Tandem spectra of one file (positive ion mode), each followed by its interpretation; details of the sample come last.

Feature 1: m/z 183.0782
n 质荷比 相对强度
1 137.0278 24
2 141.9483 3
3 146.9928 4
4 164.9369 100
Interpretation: Best ion formula, uncertain: C6H16O4P+. This scan alone may not settle the call. Much of the strong signal is not assigned to this ion. Retention 1438 s. Collision energy 35.

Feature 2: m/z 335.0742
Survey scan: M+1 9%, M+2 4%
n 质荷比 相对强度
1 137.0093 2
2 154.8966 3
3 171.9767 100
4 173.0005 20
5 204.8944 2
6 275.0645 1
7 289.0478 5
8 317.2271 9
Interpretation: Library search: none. Candidate ion formulas, none certain: C9H20O11P+, score 0.25. Retention 1565 s. Collision energy 35.

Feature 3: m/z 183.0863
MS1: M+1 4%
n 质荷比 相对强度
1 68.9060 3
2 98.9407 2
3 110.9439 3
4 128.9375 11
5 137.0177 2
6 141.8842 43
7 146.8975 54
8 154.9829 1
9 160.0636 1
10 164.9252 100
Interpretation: Best ion formula, uncertain: C6H15O6+. Much of the strong signal is not assigned to this ion. Retention 1327 s. Collision energy 35.

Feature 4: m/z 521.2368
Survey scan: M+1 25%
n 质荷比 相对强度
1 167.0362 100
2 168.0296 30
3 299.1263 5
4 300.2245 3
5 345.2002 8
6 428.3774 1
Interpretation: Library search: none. Candidate ion formulas, none certain: C26H34N4NaO6+, score 0.09. Retention 1693 s. Collision energy 35.

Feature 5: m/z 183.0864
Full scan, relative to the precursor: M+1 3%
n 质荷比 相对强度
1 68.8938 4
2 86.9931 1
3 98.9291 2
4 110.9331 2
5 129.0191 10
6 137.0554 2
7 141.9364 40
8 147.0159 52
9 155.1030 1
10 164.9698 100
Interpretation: Best ion formula, uncertain: C6H15O6+. Much of the strong signal is not assigned to this ion. Retention 1361 s. Collision energy 35.

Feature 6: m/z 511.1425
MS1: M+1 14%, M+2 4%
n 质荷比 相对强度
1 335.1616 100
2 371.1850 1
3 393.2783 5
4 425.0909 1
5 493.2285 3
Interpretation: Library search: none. Candidate ion formulas, none certain: C16H32O16P+, score 0.44. Retention 1706 s. Collision energy 35.

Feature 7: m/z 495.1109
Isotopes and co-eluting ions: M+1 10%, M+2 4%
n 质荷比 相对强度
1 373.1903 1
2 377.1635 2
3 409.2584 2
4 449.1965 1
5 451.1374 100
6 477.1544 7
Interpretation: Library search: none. Candidate ion formulas, none certain: C26H23O8S+, score 0.11. Retention 1630 s. Collision energy 35.

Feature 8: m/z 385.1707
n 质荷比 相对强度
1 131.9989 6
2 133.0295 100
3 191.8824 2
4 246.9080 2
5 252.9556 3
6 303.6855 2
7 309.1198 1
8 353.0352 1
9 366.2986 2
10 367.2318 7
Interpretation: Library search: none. Candidate ion formulas, none certain: C19H30ClN2O2S+, score 0.10. The spectrum may be mixed. Retention 1400 s. Collision energy 35.

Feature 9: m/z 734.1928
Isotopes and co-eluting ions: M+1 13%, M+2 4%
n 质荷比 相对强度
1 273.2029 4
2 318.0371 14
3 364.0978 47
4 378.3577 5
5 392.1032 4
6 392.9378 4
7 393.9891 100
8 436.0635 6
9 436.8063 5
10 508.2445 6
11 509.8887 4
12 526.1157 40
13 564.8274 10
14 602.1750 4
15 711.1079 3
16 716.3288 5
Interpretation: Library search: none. No confident formula. Retention 1511 s. Collision energy 35.

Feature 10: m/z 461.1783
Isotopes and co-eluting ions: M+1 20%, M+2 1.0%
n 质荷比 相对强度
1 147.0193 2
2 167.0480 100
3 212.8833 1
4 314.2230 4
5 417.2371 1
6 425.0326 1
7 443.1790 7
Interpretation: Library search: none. No confident formula. Retention 1718 s. Collision energy 35.

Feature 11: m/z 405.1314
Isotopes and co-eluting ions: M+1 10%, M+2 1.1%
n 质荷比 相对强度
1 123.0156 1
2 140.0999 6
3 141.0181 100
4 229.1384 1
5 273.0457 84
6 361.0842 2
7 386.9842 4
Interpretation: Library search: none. No confident formula. Retention 1528 s. Collision energy 35.

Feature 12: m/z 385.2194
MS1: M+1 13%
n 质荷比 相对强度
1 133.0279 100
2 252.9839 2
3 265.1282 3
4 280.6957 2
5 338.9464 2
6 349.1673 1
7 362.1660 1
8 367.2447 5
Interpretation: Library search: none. Candidate ion formulas, none certain: C18H34NaO7+, score 0.28; C24H33O2S+, score 0.12. Retention 1397 s. Collision energy 35.

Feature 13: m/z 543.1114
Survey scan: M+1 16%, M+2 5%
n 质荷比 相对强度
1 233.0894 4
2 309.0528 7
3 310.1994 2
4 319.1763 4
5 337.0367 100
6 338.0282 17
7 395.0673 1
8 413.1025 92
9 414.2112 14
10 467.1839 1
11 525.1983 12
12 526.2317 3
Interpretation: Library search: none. Candidate ion formulas, none certain: C16H30N2NaO13P2+, score 0.13. Retention 1485 s. Collision energy 35.

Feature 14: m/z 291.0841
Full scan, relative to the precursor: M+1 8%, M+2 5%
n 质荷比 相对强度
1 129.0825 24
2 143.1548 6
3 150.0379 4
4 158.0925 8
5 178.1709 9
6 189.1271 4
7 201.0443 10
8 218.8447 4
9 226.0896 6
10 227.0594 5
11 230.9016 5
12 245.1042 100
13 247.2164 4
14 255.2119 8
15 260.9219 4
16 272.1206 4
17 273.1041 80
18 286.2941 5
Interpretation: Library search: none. No confident formula. Retention 1403 s. Collision energy 35.

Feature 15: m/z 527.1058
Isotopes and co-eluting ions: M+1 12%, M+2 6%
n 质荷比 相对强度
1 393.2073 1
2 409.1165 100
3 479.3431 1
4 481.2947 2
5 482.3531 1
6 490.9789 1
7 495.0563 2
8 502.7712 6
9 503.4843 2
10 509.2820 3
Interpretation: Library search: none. Candidate ion formulas, none certain: C23H24KN2O10+, score 0.10. Retention 1680 s. Collision energy 35.

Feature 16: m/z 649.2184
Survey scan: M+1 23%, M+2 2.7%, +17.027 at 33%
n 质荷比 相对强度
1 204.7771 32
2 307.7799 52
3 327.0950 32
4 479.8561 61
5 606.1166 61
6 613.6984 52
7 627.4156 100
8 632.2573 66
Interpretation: Best ion formula, uncertain: C24H41O20+. Much of the strong signal is not assigned to this ion. Retention 1488 s. Collision energy 35.

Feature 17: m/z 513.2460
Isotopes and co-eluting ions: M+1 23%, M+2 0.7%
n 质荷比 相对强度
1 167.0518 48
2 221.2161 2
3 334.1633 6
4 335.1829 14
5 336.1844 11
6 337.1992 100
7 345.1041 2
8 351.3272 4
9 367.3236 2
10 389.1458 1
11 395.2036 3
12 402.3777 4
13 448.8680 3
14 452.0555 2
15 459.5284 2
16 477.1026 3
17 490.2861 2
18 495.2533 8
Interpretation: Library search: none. No confident formula. Retention 1710 s. Collision energy 35.

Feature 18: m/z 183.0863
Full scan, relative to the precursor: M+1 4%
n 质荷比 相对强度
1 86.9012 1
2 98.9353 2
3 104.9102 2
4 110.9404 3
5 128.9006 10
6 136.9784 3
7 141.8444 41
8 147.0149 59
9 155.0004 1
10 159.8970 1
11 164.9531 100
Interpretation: Best ion formula, uncertain: C6H15O6+. Much of the strong signal is not assigned to this ion. Retention 1325 s. Collision energy 35.

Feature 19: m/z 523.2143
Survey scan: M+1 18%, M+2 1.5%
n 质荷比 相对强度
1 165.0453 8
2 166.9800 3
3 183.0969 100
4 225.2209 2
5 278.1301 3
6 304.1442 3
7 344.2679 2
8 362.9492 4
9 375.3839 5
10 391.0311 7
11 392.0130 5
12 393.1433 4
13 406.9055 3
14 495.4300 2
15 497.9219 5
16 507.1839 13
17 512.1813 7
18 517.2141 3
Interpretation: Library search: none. Candidate ion formulas, none certain: C21H35N2O13+, score 0.11. Retention 1443 s. Collision energy 35.

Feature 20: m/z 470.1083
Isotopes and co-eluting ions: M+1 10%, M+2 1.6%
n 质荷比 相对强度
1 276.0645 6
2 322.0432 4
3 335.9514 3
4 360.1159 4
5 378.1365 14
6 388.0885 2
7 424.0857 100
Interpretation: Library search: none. No confident formula. Retention 1293 s. Collision energy 35.

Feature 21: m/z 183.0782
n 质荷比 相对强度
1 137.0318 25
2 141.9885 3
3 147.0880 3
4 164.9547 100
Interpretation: Best ion formula, uncertain: C6H16O4P+. This scan alone may not settle the call. Much of the strong signal is not assigned to this ion. Retention 1441 s. Collision energy 35.

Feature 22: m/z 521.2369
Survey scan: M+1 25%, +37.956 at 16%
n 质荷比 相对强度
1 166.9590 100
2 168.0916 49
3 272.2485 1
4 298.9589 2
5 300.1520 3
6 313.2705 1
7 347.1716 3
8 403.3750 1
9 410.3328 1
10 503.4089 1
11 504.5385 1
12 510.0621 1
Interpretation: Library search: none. Candidate ion formulas, none certain: C26H34N4NaO6+, score 0.11. Retention 1691 s. Collision energy 35.

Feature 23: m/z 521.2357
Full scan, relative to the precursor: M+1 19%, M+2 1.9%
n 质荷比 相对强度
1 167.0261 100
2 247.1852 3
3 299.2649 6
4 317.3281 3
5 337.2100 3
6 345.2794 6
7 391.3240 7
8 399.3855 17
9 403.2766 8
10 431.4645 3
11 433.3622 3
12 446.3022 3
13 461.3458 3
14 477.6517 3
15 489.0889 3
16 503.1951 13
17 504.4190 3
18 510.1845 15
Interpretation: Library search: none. Candidate ion formulas, none certain: C22H42N4O4PS2+, score 0.13. Retention 1714 s. Collision energy 35.

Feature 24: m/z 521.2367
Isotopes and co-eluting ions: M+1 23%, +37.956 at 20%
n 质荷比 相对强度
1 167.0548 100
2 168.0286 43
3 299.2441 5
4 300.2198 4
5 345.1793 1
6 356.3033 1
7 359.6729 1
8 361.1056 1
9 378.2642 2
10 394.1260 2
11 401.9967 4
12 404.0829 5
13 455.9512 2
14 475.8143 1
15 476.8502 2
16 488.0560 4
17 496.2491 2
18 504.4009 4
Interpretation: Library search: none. Candidate ion formulas, none certain: C21H38N4O9P+, score 0.29. Retention 1668 s. Collision energy 35.

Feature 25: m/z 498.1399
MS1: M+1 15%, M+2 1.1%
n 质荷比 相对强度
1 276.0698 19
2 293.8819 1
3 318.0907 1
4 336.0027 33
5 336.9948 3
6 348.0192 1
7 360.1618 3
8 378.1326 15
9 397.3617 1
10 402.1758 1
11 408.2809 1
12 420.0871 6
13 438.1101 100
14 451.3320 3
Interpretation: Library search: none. No confident formula. Retention 1597 s. Collision energy 35.

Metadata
Listed for the study as a whole: Petroselinum crispum, blank sample
MS platform: LTQ-FT (Thermo Fisher Scientific)
Run details: cultivar: Paramount; treatment: cultivation shelf grown, 15N labeled; tissue: shoot; organism: Petroselinum crispum
Study: LC-MS analysis of parsley
Repository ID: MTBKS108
